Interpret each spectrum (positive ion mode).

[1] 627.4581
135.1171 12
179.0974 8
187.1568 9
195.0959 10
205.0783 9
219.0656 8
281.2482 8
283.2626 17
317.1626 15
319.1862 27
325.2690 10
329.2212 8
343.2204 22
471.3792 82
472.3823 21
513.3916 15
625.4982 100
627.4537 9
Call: Best ion formula, uncertain: C37H64NaO6+. This ion alone may not settle the call. RT = 713 s

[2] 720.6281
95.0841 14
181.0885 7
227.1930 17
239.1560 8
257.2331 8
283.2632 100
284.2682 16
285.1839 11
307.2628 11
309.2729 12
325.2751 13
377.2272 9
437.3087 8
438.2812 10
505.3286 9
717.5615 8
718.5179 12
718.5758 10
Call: No annotation. RT = 702 s

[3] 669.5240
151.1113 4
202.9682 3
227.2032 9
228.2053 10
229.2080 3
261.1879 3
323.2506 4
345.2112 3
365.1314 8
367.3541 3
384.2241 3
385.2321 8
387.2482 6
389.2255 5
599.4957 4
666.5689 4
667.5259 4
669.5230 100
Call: Small ions: 151.1113 C10H15O+. RT = 693 s

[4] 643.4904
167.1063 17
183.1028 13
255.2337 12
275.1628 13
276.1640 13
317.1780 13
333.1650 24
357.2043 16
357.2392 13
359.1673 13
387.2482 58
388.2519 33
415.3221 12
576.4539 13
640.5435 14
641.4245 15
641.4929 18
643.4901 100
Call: Best ion formula, uncertain: C38H68NaO6+. A better scan would help confirm this. RT = 680 s

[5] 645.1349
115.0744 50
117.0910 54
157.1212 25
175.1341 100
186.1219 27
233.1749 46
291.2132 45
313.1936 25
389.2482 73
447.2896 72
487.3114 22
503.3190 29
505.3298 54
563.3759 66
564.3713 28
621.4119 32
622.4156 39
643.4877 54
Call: Small ions: 117.0910 C6H13O2+. RT = 704 s

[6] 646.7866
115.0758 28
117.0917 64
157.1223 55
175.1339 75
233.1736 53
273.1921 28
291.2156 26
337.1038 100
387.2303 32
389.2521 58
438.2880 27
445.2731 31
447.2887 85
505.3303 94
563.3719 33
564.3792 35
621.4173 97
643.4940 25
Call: Small ions: 157.1223 C9H17O2+, 115.0758 C6H11O2+. RT = 704 s

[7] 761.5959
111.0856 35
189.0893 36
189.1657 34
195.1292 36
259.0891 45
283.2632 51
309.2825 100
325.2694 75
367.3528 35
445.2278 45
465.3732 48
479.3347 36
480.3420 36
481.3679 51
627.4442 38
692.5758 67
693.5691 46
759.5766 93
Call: Unassigned. RT = 711 s

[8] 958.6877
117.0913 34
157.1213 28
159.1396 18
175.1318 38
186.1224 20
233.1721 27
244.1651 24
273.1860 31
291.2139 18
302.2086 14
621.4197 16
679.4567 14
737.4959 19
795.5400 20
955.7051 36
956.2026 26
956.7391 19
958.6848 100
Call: Small ions: 117.0913 C6H13O2+. RT = 706 s

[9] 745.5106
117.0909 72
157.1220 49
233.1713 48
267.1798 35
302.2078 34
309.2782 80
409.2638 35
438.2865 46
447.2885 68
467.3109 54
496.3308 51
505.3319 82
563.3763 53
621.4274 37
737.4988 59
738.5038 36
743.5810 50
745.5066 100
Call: Small ions: 157.1220 C9H17O2+, 117.0909 C6H13O2+. RT = 716 s

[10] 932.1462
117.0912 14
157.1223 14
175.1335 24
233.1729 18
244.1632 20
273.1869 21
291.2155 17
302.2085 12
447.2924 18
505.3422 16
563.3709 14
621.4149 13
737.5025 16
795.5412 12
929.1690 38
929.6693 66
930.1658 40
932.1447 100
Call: Small ions: 157.1223 C9H17O2+, 117.0912 C6H13O2+. RT = 679 s

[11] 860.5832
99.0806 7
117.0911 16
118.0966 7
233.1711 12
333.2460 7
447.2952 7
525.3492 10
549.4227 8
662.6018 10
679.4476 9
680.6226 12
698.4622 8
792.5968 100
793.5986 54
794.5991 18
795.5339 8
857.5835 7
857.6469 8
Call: Small ions: 117.0911 C6H13O2+, 99.0806 C6H11O+. RT = 717 s

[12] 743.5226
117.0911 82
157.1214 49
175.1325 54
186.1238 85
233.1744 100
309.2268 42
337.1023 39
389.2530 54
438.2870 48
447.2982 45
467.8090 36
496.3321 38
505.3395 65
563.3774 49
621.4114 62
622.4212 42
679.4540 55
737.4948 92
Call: Small ions: 117.0911 C6H13O2+. RT = 704 s

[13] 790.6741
133.0876 12
227.1367 4
261.1432 5
272.2645 4
291.2666 4 C20H35O+
309.2769 100 C20H37O2+
310.2837 23
349.1981 4 C20H29O5+
350.7207 4
445.2375 7
481.3761 5
503.2936 5
608.5551 5
626.5728 7 C38H76NO5+
725.5796 5
787.5731 5
788.5731 6
790.6718 13 C45H92NO9+ precursor
Call: Ion C45H92NO9+, likely [M+NH4]+ of C45H88O9; structure open. A better scan would help confirm this. Confidence 0.74. RT = 681 s.
Candidates for C45H88O9 [M+NH4]+, with the chance of each: CCCCCCCCC=CCCCCCCCC(=O)OCCOCCOCCOCCOCCOCCOCCOCCCCCCCCCCCCC (in silico) (0.15) | other (0.85)

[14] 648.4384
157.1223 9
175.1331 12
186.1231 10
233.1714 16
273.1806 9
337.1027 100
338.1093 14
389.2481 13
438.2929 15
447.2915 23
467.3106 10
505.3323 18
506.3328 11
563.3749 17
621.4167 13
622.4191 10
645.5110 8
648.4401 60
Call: Small ions: 157.1223 C9H17O2+. RT = 708 s

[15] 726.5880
250.2522 7 C17H32N+
262.2521 100 C18H32N+
263.2541 35
280.2632 14 C18H34NO+
283.2598 7
284.2893 7
438.2755 7
443.2424 6
447.2927 11 C23H43O8+
505.3401 6
516.5101 6 C35H66NO+
546.5204 13 C36H68NO2+
547.5287 10
680.4561 8
708.5680 6
723.5734 39
724.5797 26
726.5943 73 C42H80NO8+ precursor
Call: Likely the lipid HexCer 36:2;O2 (C42H79NO8, [M+H]+). Confidence 0.74. RT = 676 s

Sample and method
Organism or sample type: Homo sapiens
MS platform: maXis
Study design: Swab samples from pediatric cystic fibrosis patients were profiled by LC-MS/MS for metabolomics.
Clinical group: pediatric cystic fibrosis
Method: maXis LC-MS/MS
Dataset: Pediatric CF samples
Tags: Cystic fibrosis, pediatric
Repository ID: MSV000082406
